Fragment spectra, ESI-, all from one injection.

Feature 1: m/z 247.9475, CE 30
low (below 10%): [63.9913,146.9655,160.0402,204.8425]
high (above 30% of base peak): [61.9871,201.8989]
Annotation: Reads as inorganic or metal-containing ion. tR 2.7 min.

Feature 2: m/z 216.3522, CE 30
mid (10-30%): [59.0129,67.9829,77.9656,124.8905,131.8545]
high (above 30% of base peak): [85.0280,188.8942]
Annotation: No confident match or formula. tR 2.8 min.

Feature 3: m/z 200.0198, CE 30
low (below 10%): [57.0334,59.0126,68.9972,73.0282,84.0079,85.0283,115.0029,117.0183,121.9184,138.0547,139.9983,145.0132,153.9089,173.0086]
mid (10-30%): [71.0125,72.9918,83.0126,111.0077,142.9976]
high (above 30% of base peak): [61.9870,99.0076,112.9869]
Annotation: Formula candidates: C7H6NO6-, score 0.86. Under C7H6NO6-: fragments: 142.9976 C5H3O5-, 117.0183 C4H5O4-, 115.0029 C4H3O4-, 112.9869 C4HO4-, 111.0077 C5H3O3-, 99.0076 C4H3O3-, 84.0079 C3H2NO2-, 83.0126 C4H3O2-, 72.9918 C2HO3-, 71.0125 C3H3O2-, 59.0126 C2H3O2-. tR 2.6 min.

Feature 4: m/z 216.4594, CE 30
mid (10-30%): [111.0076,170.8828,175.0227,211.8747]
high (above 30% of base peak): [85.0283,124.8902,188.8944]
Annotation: Unknown. tR 2.8 min.

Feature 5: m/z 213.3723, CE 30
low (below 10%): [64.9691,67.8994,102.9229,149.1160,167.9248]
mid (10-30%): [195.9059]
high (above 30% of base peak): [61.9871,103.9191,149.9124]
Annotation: Reads as inorganic or metal-containing ion. tR 2.8 min.

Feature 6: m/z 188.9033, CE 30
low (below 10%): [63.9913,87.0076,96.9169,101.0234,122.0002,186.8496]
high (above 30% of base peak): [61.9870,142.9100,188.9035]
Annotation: Reads as inorganic or metal-containing ion. tR 2.8 min.

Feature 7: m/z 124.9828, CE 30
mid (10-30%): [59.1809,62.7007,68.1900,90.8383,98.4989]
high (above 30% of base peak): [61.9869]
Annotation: Reads as inorganic or metal-containing ion. This scan alone may not settle the call. tR 2.7 min.

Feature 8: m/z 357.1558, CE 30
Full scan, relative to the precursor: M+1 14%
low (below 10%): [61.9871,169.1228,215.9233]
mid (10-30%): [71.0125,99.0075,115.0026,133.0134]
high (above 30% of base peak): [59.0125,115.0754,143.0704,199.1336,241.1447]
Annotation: Tentative composition C17H25O8-. tR 3.0 min.
Peaks:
143.0704 C7H11O3-
133.0134 C4H5O5-
115.0754 C6H11O2-
115.0026 C4H3O4-
99.0075 C4H3O3-
71.0125 C3H3O2-
59.0125 C2H3O2-

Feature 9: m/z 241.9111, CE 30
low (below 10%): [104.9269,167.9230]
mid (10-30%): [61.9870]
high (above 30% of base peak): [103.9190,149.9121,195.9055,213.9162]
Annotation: Reads as inorganic or metal-containing ion. The spectrum may be mixed. tR 2.8 min.

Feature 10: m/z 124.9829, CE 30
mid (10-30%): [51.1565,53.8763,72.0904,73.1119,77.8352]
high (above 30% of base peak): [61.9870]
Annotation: Reads as inorganic or metal-containing ion. This scan alone may not settle the call. tR 2.6 min.

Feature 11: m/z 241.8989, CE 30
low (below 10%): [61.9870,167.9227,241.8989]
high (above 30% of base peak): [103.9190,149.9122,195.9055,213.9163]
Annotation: Reads as inorganic or metal-containing ion. tR 2.5 min.

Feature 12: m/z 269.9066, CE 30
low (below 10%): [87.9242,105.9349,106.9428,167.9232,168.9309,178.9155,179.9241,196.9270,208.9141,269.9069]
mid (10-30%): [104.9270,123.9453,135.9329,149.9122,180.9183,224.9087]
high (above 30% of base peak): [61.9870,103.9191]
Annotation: Reads as inorganic or metal-containing ion. tR 2.9 min.

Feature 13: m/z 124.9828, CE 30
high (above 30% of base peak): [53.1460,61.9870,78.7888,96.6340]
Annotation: Reads as inorganic or metal-containing ion. This scan alone may not settle the call. tR 2.6 min.

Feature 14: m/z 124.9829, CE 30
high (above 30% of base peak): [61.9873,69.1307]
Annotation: Reads as inorganic or metal-containing ion. This scan alone may not settle the call. tR 2.9 min.

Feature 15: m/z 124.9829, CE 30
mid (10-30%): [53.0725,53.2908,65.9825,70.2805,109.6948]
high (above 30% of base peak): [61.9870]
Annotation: Reads as inorganic or metal-containing ion. This scan alone may not settle the call. tR 2.8 min.

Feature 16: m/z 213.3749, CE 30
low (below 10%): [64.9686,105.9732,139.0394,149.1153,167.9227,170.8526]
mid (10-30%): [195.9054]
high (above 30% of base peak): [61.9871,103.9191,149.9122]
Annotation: Reads as inorganic or metal-containing ion. tR 2.6 min.

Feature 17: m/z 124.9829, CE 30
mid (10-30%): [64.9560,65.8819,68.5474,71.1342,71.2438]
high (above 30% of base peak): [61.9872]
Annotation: Reads as inorganic or metal-containing ion. This scan alone may not settle the call. tR 2.7 min.

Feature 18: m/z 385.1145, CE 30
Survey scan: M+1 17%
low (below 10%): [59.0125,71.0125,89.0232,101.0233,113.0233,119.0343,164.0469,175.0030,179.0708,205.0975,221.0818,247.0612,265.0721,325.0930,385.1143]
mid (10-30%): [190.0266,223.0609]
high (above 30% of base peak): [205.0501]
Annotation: C17H21O10-; most likely C17H22O10 as [M-H]-. No structure assigned. tR 2.9 min.

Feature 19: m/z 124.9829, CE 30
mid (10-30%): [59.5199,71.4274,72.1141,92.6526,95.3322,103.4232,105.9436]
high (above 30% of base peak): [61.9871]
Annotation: Reads as inorganic or metal-containing ion. This scan alone may not settle the call. tR 2.9 min.

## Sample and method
Source: Arabidopsis thaliana
Mass spectrometer: Thermo Q Exactive HF hybrid Orbitrap
Preparation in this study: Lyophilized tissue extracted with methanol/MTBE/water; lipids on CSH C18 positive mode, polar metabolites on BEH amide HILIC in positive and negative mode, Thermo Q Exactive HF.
Method: HILIC amide, negative mode
Material: plant tissue
Project: Arabidopsis Nit1 knockout metabolomics
